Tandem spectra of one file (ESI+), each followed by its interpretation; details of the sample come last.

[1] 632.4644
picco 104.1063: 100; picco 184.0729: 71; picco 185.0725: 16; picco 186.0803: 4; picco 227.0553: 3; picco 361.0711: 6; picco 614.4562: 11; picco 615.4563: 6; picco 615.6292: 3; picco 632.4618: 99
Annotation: A weak lead: LPC 26:2, C34H66NO7P, [M+H]+. RT = 8.5 min.
Annotated peaks: 104.1063 = C5H14NO+; 614.4562 = C34H65NO6P+ loss of H2O; 632.4618 = C34H67NO7P+ (precursor)

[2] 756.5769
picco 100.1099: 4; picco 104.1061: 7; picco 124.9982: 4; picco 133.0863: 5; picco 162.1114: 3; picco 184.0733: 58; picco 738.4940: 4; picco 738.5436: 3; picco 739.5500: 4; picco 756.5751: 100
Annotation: Fragments with one fitting formula: 133.0863 C6H13O3+, 104.1061 C5H14NO+. Formula: undetermined. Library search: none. RT = 7.8 min

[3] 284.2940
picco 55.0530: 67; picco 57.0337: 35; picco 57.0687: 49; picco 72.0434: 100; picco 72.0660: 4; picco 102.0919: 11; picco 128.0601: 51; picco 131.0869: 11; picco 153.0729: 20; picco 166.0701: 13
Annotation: Likely formula C18H37NO ([M+H]+, ion C18H38NO+). RT = 7.7 min

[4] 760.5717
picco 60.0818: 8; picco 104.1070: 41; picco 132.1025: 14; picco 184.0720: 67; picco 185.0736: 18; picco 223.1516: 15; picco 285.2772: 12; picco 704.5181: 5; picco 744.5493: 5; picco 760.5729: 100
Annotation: Fragments with one fitting formula: 132.1025 C6H14NO2+, 104.1070 C5H14NO+. Formula: undetermined. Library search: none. RT = 7.9 min

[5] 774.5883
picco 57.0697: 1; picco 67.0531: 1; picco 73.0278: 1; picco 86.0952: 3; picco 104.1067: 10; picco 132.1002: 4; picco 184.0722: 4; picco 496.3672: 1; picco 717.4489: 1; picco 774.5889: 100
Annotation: Fragments with one fitting formula: 104.1067 C5H14NO+, 73.0278 C3H5O2+, 57.0697 C4H9+. Formula: undetermined. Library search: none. RT = 8.3 min

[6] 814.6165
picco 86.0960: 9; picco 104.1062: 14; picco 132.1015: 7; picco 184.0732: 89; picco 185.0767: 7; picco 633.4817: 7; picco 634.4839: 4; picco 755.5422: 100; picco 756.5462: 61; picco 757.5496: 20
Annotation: Mass differences fit C3H9N to 755.5422. Fragments with one fitting formula: 104.1062 C5H14NO+, 86.0960 C5H12N+. Formula: undetermined. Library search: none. RT = 8.5 min

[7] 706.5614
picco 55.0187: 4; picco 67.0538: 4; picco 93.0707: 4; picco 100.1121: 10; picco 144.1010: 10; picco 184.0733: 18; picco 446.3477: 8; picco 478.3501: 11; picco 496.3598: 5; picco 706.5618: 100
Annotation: Fragments with one fitting formula: 100.1121 C6H14N+, 93.0707 C7H9+, 67.0538 C5H7+, 55.0187 C3H3O+. Formula: undetermined. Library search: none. RT = 7.8 min

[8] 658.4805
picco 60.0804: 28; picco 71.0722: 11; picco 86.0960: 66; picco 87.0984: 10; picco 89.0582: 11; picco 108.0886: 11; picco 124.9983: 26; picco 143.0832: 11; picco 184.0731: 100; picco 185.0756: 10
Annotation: Likely the lipid PC 28:1 (C36H70NO8P, [M+H-H2O]+). RT = 8.3 min.
Annotated peaks: 60.0804 = C3H10N+; 86.0960 = C5H12N+

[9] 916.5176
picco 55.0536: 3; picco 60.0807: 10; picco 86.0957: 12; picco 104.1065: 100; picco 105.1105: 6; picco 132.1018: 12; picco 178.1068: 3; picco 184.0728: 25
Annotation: Fragments with one fitting formula: 104.1065 C5H14NO+, 86.0957 C5H12N+, 60.0807 C3H10N+. Formula: undetermined. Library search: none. RT = 8.4 min

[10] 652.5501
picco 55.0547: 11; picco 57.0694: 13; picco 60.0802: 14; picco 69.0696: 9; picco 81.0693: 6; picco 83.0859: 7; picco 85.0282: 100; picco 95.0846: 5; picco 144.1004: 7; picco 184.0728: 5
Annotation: Fragments with one fitting formula: 85.0282 C4H5O2+, 83.0859 C6H11+, 81.0693 C6H9+, 69.0696 C5H9+, 60.0802 C3H10N+, 57.0694 C4H9+, 55.0547 C4H7+. Formula: undetermined. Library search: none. RT = 7.8 min

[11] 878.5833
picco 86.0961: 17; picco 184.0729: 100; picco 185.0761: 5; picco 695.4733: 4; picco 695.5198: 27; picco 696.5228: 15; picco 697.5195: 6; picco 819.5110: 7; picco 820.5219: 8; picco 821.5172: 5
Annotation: Best ion formula, uncertain: C47H86NNaO10P+. Another ion of the same compound would help confirm this. RT = 7.7 min.
Annotated peaks: 86.0961 = C5H12N+; 819.5110 = C44H77NaO10P+ loss of C3H9N

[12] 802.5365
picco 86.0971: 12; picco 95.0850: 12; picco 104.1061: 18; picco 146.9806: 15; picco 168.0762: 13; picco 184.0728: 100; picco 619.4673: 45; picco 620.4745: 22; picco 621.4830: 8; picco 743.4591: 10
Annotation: A weak lead: PC 38:7;O, C46H78NO9P, [M+H-H2O]+. RT = 7.7 min.
Annotated peaks: 86.0971 = C5H12N+; 95.0850 = C7H11+; 104.1061 = C5H14NO+; 619.4673 = C34H68O7P+; 621.4830 = C34H70O7P+

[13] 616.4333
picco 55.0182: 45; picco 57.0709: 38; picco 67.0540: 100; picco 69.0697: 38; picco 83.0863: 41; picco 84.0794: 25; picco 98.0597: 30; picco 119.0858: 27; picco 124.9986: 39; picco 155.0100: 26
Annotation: Best ion formula, uncertain: C33H63NO7P+. RT = 8.3 min.
Annotated peaks: 55.0182 = C3H3O+; 67.0540 = C5H7+; 69.0697 = C5H9+; 83.0863 = C6H11+; 98.0597 = C5H8NO+; 119.0858 = C9H11+; 155.0100 = C3H8O5P+

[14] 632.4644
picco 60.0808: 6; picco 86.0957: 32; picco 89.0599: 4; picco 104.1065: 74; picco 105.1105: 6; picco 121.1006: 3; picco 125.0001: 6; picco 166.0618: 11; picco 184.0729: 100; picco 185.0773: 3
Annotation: A weak lead: LPC 26:2, C34H66NO7P, [M+H]+. RT = 8.5 min.
Annotated peaks: 60.0808 = C3H10N+; 86.0957 = C5H12N+; 104.1065 = C5H14NO+; 125.0001 = C2H6O4P+; 166.0618 = C5H13NO3P+

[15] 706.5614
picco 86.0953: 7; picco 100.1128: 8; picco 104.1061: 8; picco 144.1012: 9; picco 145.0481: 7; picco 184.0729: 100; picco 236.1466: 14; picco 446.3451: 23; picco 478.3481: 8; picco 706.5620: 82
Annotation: Fragments with one fitting formula: 104.1061 C5H14NO+, 100.1128 C6H14N+. Formula: undetermined. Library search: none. RT = 7.9 min

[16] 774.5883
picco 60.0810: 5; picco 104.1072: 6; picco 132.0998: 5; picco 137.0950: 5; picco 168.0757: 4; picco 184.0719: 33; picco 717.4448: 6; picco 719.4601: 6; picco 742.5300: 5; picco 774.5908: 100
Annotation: Fragments with one fitting formula: 168.0757 C7H10N3O2+, 104.1072 C5H14NO+, 60.0810 C3H10N+. Formula: undetermined. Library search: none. RT = 8.3 min

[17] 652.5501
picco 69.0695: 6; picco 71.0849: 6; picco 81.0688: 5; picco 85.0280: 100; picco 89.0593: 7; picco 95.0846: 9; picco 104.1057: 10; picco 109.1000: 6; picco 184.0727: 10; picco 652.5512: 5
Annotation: Best ion formula, uncertain: C39H74NO6+. RT = 7.8 min.
Annotated peaks: 69.0695 = C5H9+; 71.0849 = C5H11+; 85.0280 = C4H5O2+; 95.0846 = C7H11+; 652.5512 = C39H74NO6+ (precursor)

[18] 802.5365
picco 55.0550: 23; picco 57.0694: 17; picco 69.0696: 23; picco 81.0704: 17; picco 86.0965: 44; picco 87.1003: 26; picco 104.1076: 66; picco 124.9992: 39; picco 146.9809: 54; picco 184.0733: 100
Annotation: Likely the lipid PC 38:8 (C46H76NO8P, [M+H]+). RT = 7.7 min.
Annotated peaks: 55.0550 = C4H7+; 57.0694 = C4H9+; 69.0696 = C5H9+; 81.0704 = C6H9+; 86.0965 = C5H12N+; 104.1076 = C5H14NO+; 124.9992 = C2H6O4P+

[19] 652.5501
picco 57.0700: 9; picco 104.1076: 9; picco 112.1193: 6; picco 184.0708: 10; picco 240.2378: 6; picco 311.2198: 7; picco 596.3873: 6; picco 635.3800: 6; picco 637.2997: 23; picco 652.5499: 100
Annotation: Fragments with one fitting formula: 104.1076 C5H14NO+, 57.0700 C4H9+. Formula: undetermined. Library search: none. RT = 7.8 min

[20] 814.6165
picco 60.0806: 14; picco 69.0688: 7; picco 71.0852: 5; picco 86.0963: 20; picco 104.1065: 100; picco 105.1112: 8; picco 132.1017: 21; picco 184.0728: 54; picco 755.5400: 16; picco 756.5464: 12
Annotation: Mass differences fit C3H9N to 755.5400. Fragments with one fitting formula: 104.1065 C5H14NO+, 86.0963 C5H12N+, 71.0852 C5H11+, 60.0806 C3H10N+. Formula: undetermined. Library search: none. RT = 8.5 min

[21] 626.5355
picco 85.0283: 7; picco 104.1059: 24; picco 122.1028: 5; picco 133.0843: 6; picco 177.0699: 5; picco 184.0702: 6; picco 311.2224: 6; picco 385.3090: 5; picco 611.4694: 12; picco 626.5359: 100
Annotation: Best ion formula, uncertain: C37H72NO6+. This spectrum alone may not be enough to confirm it. RT = 7.8 min

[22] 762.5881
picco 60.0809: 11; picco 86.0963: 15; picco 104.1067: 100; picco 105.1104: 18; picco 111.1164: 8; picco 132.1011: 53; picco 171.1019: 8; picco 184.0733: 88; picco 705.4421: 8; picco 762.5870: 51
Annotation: Fragments with one fitting formula: 171.1019 C9H15O3+, 111.1164 C8H15+, 104.1067 C5H14NO+, 86.0963 C5H12N+, 60.0809 C3H10N+. Formula: undetermined. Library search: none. RT = 7.8 min

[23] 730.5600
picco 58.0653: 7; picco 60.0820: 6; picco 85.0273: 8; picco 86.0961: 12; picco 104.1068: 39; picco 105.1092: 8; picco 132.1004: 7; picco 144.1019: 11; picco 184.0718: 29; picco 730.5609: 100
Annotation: Fragments with one fitting formula: 144.1019 C7H14NO2+, 104.1068 C5H14NO+, 86.0961 C5H12N+, 58.0653 C3H8N+. Formula: undetermined. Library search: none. RT = 7.8 min

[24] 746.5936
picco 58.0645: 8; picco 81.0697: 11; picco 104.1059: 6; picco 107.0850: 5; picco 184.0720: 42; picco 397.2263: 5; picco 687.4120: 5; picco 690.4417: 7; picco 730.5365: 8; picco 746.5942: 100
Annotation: Fragments with one fitting formula: 107.0850 C8H11+, 81.0697 C6H9+, 58.0645 C3H8N+. Formula: undetermined. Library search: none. RT = 8.3 min

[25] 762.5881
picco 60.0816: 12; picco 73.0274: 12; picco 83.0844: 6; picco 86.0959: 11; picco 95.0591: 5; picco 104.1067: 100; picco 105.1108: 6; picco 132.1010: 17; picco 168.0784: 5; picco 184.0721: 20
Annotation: Fragments with one fitting formula: 104.1067 C5H14NO+, 86.0959 C5H12N+, 60.0816 C3H10N+. Formula: undetermined. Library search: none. RT = 7.8 min

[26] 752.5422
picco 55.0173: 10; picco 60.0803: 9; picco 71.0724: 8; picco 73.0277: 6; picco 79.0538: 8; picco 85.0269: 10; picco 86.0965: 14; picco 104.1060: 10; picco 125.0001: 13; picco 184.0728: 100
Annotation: Fragments with one fitting formula: 86.0965 C5H12N+, 79.0538 C6H7+, 73.0277 C3H5O2+, 60.0803 C3H10N+, 55.0173 C3H3O+. Formula: undetermined. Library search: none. RT = 7.7 min

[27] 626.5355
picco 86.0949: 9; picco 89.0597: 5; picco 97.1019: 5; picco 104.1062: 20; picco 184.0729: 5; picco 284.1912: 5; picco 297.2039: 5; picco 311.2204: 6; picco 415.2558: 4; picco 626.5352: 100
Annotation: Best ion formula, uncertain: C37H72NO6+. This spectrum alone may not be enough to confirm it. RT = 7.7 min.
Annotated peaks: 97.1019 = C7H13+; 311.2204 = C18H31O4+; 626.5352 = C37H72NO6+ (precursor)

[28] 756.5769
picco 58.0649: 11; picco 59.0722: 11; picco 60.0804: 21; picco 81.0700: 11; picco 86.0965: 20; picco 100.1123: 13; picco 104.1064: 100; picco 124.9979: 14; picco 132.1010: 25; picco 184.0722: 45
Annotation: Fragments with one fitting formula: 104.1064 C5H14NO+, 100.1123 C6H14N+, 86.0965 C5H12N+, 81.0700 C6H9+, 60.0804 C3H10N+, 58.0649 C3H8N+. Formula: undetermined. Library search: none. RT = 7.8 min

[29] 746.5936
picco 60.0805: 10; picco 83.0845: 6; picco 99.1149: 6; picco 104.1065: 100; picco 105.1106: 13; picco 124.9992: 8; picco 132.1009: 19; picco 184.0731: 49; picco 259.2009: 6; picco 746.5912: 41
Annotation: Fragments with one fitting formula: 104.1065 C5H14NO+, 60.0805 C3H10N+. Formula: undetermined. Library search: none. RT = 8.3 min

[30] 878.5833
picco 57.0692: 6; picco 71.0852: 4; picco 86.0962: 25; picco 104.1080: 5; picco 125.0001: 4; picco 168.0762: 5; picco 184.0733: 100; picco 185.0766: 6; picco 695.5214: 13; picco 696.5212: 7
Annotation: Best ion formula, uncertain: C47H86NNaO10P+. Another ion of the same compound would help confirm this. RT = 7.7 min.
Annotated peaks: 57.0692 = C4H9+; 71.0852 = C5H11+; 86.0962 = C5H12N+

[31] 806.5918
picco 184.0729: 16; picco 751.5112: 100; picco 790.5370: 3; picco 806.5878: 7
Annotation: Best ion formula, uncertain: C45H84NNaO7P+. What was isolated is the M+2 isotope of that ion. RT = 7.8 min

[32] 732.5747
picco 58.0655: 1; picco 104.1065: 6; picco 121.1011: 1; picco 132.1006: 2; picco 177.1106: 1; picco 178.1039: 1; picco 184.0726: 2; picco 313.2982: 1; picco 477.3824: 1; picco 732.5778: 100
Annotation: Fragments with one fitting formula: 121.1011 C9H13+, 104.1065 C5H14NO+, 58.0655 C3H8N+. Formula: undetermined. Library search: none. RT = 8.1 min

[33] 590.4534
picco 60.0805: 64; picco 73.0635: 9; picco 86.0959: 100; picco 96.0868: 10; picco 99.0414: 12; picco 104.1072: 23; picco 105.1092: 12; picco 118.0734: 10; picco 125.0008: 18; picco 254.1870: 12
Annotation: A weak lead: LPC O-24:2, C32H64NO6P, [M+H]+. RT = 7.9 min.
Annotated peaks: 60.0805 = C3H10N+; 86.0959 = C5H12N+; 104.1072 = C5H14NO+; 254.1870 = C11H29NO3P+

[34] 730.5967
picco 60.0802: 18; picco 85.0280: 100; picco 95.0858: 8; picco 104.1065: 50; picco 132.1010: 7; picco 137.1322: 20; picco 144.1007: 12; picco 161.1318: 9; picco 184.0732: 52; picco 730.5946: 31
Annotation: Fragments with one fitting formula: 161.1318 C12H17+, 137.1322 C10H17+, 104.1065 C5H14NO+, 95.0858 C7H11+, 85.0280 C4H5O2+, 60.0802 C3H10N+. Formula: undetermined. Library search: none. RT = 8.4 min

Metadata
Organism: Tunicata
Instrument: 6545 Q-TOF LC/MS
Preparation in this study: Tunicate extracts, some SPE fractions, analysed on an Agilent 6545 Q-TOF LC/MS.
Material: tunicate
Method: Agilent 6545 Q-TOF LC/MS
Title: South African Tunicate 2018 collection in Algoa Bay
